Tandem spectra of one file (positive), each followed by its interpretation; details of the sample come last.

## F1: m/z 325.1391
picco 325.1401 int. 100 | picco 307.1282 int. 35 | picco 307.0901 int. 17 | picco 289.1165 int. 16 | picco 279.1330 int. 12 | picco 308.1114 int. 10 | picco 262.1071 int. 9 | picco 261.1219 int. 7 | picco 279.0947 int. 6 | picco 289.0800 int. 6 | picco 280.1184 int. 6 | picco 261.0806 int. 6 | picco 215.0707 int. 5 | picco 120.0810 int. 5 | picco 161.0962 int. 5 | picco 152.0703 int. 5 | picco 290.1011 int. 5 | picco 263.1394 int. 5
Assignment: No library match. No confident formula. By mass alone: 152.0703 C8H10NO2+, 120.0810 C8H10N+. Commonly read as 120.0810 (phenylalanine immonium), though other structures fit. Retention 128 s.

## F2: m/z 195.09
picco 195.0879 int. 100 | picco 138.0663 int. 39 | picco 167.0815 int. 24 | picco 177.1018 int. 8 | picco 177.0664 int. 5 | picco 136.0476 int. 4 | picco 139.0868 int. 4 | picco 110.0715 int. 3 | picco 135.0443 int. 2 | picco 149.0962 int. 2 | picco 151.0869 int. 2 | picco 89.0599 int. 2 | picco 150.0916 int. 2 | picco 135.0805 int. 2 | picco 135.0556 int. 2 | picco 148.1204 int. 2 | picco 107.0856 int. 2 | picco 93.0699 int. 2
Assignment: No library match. No confident formula. By mass alone: 150.0916 C9H12NO+, 149.0962 C10H13O+, 135.0805 C9H11O+, 89.0599 C4H9O2+. Retention 129 s.

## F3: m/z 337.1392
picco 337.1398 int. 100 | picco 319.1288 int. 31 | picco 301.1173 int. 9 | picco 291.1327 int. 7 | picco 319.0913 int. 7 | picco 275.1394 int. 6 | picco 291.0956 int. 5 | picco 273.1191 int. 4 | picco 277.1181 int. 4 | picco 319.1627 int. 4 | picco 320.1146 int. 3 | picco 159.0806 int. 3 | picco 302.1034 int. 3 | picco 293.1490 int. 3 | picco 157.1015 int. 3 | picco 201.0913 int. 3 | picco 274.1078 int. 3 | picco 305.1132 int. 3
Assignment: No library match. No confident formula. Retention 136 s.

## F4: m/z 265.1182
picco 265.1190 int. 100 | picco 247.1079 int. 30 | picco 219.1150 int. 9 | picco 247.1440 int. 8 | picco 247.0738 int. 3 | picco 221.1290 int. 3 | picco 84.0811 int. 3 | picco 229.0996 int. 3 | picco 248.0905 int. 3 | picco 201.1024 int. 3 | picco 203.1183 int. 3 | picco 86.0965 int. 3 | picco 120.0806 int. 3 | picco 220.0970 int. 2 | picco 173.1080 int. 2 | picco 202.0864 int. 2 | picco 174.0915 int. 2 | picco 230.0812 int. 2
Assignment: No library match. No confident formula. By mass alone: 173.1080 C11H13N2+, 120.0806 C8H10N+, 86.0965 C5H12N+, 84.0811 C5H10N+. Retention 134 s.

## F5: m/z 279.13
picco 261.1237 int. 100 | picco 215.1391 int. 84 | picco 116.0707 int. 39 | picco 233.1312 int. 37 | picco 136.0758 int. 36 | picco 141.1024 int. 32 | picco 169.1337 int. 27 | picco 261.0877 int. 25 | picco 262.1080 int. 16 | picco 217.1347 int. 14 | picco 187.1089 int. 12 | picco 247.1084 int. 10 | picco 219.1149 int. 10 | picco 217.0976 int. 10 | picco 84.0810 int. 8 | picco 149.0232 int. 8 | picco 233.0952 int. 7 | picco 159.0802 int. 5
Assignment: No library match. No confident formula. By mass alone: 169.1337 C9H17N2O+, 141.1024 C7H13N2O+, 136.0758 C8H10NO+, 116.0707 C5H10NO2+, 84.0810 C5H10N+. Commonly read as 136.0758 (tyrosine immonium), though other structures fit. Retention 129 s.

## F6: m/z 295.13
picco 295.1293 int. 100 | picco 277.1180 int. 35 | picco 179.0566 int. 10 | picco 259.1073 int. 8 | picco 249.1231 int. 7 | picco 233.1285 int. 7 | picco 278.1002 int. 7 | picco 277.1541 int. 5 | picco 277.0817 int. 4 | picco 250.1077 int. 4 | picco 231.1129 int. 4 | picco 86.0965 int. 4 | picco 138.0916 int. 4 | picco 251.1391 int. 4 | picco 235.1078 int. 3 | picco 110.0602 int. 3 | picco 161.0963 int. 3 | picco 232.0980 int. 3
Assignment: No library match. No confident formula. By mass alone: 138.0916 C8H12NO+, 110.0602 C6H8NO+, 86.0965 C5H12N+. Retention 133 s.

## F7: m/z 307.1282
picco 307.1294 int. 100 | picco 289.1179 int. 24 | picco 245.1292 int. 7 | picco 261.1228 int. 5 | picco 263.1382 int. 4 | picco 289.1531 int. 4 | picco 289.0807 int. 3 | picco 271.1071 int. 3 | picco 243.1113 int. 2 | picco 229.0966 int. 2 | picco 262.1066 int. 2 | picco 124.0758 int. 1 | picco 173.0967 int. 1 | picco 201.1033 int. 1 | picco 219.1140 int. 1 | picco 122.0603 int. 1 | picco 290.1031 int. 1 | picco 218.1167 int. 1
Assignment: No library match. No confident formula. Retention 126 s.

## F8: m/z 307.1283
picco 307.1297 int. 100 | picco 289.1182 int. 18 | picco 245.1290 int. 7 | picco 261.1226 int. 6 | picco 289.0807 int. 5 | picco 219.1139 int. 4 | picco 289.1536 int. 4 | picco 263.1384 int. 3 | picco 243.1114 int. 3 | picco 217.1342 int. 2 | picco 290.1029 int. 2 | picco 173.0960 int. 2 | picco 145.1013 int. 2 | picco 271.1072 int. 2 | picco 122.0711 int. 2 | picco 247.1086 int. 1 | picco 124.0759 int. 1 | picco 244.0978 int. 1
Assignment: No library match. No confident formula. By mass alone: 124.0759 C7H10NO+, 122.0711 C6H8N3+. Retention 137 s.

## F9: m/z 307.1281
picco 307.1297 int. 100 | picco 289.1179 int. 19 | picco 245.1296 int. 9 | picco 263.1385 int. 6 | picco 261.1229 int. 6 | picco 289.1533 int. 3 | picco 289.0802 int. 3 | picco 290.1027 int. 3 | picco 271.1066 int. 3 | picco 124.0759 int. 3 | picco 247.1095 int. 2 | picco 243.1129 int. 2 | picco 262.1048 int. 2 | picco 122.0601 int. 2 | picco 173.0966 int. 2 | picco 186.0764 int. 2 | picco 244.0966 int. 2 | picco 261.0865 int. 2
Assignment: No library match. No confident formula. By mass alone: 124.0759 C7H10NO+, 122.0601 C7H8NO+. Retention 132 s.

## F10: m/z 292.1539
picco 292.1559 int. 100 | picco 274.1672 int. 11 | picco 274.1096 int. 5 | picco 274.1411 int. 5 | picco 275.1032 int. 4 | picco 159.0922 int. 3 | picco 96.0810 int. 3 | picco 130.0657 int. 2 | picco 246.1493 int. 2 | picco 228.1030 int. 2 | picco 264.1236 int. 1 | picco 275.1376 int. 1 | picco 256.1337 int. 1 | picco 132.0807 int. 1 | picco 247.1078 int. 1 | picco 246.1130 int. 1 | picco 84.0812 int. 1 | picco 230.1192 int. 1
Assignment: Reads as metal adduct ion. Retention 128 s.

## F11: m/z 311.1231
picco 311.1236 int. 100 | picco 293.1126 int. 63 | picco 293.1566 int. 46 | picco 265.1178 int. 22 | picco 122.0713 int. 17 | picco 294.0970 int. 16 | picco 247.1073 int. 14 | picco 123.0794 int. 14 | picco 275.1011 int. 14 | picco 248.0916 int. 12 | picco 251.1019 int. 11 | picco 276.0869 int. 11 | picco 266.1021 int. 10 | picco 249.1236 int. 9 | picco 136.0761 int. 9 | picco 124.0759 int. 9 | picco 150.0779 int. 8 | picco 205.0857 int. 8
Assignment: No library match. No confident formula. By mass alone: 150.0779 C6H8N5+, 136.0761 C8H10NO+, 124.0759 C7H10NO+, 122.0713 C6H8N3+. Retention 126 s.

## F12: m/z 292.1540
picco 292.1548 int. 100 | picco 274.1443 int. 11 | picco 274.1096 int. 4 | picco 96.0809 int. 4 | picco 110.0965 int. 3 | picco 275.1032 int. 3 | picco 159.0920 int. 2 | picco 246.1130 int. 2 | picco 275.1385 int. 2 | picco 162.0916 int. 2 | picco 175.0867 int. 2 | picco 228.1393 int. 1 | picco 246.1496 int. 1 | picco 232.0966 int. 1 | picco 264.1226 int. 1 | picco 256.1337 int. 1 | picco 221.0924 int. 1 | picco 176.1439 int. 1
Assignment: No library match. No confident formula. By mass alone: 159.0920 C10H11N2+, 110.0965 C7H12N+, 96.0809 C6H10N+. Commonly read as 159.0920 (tryptophan immonium), though other structures fit. Retention 135 s.

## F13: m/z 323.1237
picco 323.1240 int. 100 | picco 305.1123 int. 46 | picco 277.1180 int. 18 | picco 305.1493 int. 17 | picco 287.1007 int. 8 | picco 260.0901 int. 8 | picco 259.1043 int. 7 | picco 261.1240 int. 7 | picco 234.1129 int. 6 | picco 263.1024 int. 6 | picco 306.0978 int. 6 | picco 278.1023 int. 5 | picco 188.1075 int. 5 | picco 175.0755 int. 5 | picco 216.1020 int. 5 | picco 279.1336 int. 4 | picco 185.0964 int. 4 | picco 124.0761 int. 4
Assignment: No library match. No confident formula. By mass alone: 124.0761 C7H10NO+. Retention 133 s.

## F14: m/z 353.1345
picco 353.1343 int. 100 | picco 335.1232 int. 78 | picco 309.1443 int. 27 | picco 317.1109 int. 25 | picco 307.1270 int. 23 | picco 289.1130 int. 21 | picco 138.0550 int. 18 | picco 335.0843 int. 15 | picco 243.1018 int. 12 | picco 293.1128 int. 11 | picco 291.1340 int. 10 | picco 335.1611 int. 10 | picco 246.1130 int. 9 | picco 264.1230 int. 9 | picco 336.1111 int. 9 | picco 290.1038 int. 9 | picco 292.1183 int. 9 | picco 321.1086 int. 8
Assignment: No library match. No confident formula. By mass alone: 138.0550 C7H8NO2+. Retention 130 s.

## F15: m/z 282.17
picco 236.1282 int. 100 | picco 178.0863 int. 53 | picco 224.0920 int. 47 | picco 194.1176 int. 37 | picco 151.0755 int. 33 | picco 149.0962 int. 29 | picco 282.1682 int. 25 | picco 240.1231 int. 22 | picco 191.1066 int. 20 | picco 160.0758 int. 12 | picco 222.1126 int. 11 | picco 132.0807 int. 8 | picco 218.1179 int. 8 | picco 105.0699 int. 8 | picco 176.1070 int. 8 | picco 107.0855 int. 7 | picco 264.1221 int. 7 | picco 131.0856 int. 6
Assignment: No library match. No confident formula. By mass alone: 149.0962 C10H13O+, 132.0807 C9H10N+, 131.0856 C10H11+, 107.0855 C8H11+, 105.0699 C8H9+. Retention 126 s.

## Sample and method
Source given for the study: environmental samples
Mass spectrometer: Q Exactive
Material: seawater dissolved organic matter
Extract: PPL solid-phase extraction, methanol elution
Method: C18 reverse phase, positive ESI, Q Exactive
Latitude and longitude as deposited: 34.85 N, 121.41 W
Data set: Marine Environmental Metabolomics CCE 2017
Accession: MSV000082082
